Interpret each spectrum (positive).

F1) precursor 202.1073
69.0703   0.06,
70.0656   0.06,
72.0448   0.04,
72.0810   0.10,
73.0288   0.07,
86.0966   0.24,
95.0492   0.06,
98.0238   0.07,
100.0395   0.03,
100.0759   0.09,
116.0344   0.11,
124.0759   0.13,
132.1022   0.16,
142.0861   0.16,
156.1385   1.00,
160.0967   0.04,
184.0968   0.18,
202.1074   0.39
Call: Likely pantothenic acid, CC(C)(CO)C(O)C(=O)NCCC(=O)O (C9H17NO5, [M+H-H2O]+). Likely class: Organooxygen compounds. Confidence 0.83. RT = 33 s.
Chance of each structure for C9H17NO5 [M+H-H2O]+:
- pantothenic acid, CC(C)(CO)C(O)C(=O)NCCC(=O)O (0.83)
- other (0.17)
Peaks:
- 69.0703 C5H9+
- 70.0656 C4H8N+
- 72.0448 C3H6NO+
- 72.0810 C4H10N+
- 73.0288 C3H5O2+
- 86.0966 C5H12N+
- 95.0492 C6H7O+
- 98.0238 C4H4NO2+
- 100.0759 C5H10NO+
- 116.0344 C4H6NO3+ (*C(=O)NCCC(=O)O)
- 124.0759 C7H10NO+
- 132.1022 C6H14NO2+
- 142.0861 C7H12NO2+
- 184.0968 C9H14NO3+
- 202.1074 precursor

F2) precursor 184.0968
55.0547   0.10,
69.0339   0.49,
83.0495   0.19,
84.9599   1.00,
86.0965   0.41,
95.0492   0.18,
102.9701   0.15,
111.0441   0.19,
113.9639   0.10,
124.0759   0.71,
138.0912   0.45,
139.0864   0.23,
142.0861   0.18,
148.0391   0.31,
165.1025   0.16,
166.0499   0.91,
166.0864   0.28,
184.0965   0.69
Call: Composition C9H14NO3+; not identified further. Confidence 1.00. RT = 33 s.
Peaks:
- 55.0547 C4H7+
- 69.0339 C4H5O+
- 83.0495 C5H7O+
- 86.0965 C5H12N+
- 95.0492 C6H7O+
- 111.0441 C6H7O2+
- 124.0759 C7H10NO+
- 138.0912 C8H12NO+
- 142.0861 C7H12NO2+
- 166.0864 C9H12NO2+
- 184.0965 precursor

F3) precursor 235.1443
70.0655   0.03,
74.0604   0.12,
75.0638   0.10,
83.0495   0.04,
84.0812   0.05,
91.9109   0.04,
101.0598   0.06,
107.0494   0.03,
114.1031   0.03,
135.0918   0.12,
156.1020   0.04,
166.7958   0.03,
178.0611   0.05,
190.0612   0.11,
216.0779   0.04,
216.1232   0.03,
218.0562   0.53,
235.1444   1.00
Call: Best ion formula, uncertain: C13H19N2O2+. This scan alone may not settle the call. RT = 35 s

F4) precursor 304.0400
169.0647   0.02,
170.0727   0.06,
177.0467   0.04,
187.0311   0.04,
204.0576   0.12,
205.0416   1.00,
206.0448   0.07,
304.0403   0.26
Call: Likely calcium adduct ion: CaC17H12O3+. Confidence 0.53. RT = 35 s

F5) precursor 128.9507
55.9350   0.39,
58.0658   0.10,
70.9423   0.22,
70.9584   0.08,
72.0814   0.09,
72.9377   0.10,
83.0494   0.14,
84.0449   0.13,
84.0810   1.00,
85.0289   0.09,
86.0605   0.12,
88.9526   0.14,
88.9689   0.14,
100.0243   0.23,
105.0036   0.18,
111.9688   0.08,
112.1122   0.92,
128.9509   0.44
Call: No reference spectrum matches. No confident formula. RT = 36 s

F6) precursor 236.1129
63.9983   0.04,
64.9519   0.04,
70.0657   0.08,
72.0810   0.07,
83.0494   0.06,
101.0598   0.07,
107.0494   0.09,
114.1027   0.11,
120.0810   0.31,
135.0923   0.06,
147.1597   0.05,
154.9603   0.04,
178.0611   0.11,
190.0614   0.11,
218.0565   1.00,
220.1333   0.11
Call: Best ion formula, uncertain: C9H18NO6+. This scan alone may not settle the call. RT = 36 s

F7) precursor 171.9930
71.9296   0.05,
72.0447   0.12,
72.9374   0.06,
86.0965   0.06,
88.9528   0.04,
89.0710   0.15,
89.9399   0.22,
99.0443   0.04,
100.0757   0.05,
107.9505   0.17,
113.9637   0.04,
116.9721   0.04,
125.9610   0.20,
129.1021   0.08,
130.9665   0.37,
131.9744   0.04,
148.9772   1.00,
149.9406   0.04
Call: Reads as inorganic or metal-containing ion. Confidence 0.80. RT = 36 s

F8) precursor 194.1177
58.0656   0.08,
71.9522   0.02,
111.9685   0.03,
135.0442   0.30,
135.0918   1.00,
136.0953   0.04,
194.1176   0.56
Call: Best ion formula, uncertain: C11H16NO2+. RT = 38 s

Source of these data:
Organism: Rattus norvegicus
Mass spectrometer: Q Exactive
Preparation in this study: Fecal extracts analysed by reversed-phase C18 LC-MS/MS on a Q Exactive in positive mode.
Setting: normal light-dark cycle
Treatment: prebiotic diet
Material: feces
Title: ONR Primary - Rat - fecal
